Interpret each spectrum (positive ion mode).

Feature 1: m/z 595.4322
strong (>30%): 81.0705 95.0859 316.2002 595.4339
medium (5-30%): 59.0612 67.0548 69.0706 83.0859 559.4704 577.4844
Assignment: Tentative composition C36H60NaO5+. RT 420 s.
Assigned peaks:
  595.4339: C36H60NaO5+ precursor
  95.0859: C7H11+
  83.0859: C6H11+
  81.0705: C6H9+
  69.0706: C5H9+
  67.0548: C5H7+
Ranked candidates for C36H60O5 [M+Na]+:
  CCCCCC=CCC=CCCCCCCCC(=O)OOC(=O)C(=O)CCCCCCC=CCC=CCCCCC, p=10%
  CCCCCCCCCCCCCC=CC=CC(=O)OOC(=O)C1=C(C=CCCCCCCCCCCCCC)O1, p=6%
  CCC=CCC=CCC=CCCCCCCCC(=O)OOOC(=O)CCCCCCCC=CCC=CCCCCC (in silico), p=3%
  not listed, p=81%

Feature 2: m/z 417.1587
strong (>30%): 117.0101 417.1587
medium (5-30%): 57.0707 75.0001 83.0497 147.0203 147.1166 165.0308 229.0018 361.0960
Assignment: Tentatively CC(C)(C)c1ccc(OP2OCC3(COP(O)OC3)CO2)c(C(C)(C)C)c1 or a related isomer (C19H30O6P2, [M+H]+). RT 418 s.
Assigned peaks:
  417.1587: C19H31O6P2+ precursor
  147.1166: C11H15+
  147.0203: C5H8O3P+
  83.0497: C5H7O+
  57.0707: C4H9+
Ranked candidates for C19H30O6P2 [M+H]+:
  CC(C)(C)c1ccc(OP2OCC3(COP(O)OC3)CO2)c(C(C)(C)C)c1, p=42%
  CCCCOP1OCC2(CO1)COP(Oc1ccc(C(C)(C)C)cc1)OC2 (in silico), p=3%
  not listed, p=55%

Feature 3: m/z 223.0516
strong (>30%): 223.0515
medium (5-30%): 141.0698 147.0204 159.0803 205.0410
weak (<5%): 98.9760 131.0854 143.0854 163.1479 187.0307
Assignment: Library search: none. Formula: undetermined. Losses from the precursor: H2O to 205.0410, 2 H2O to 187.0307, HPO3 to 143.0854. Low-mass fragments fit 143.0854 C11H11+, 141.0698 C11H9+, 131.0854 C10H11+. RT 417 s.

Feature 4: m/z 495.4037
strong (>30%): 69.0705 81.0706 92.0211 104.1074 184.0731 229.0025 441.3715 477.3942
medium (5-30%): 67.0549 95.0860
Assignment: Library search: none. Formula: undetermined. Losses from the precursor: H2O to 477.3942. Low-mass fragments fit 104.1074 C5H14NO+, 95.0860 C7H11+, 81.0706 C6H9+, 69.0705 C5H9+, 67.0549 C5H7+. Often a marker: 104.1074 (choline); isomers are possible. RT 420 s.

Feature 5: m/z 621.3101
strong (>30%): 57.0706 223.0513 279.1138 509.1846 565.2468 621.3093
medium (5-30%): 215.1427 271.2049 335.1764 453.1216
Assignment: Likely formula C33H50O7P2 ([M+H]+, ion C33H51O7P2+). RT 416 s.

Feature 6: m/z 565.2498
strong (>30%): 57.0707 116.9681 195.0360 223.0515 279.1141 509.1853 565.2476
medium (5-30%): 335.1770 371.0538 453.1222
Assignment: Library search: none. Formula: undetermined. RT 419 s.

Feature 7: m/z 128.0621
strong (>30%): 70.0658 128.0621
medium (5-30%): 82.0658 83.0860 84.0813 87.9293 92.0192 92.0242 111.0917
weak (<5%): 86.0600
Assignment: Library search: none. Formula: undetermined. RT 420 s.

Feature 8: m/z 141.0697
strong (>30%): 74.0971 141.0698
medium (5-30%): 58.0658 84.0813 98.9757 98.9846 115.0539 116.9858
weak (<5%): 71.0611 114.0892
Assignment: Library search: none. Formula: undetermined. RT 419 s.

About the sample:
Organism or sample type: Homo sapiens
MS platform: Q-Exactive MS
Study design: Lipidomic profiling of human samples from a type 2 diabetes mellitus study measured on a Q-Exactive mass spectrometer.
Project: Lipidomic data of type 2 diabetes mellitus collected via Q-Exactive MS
